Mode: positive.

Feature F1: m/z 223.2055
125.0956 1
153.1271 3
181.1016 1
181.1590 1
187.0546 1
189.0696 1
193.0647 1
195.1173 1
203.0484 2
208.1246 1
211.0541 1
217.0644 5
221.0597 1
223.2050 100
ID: Mass differences fit C3H6 to 181.1590. Ion formula C15H27O+; adduct and structure open. This scan alone may not settle the call. Retention 10.2 min.

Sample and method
Source given for the study: environmental samples
Acquired on: LTQ Orbitrap Elite
Material: seawater or river water, PPL solid-phase extract
Dataset: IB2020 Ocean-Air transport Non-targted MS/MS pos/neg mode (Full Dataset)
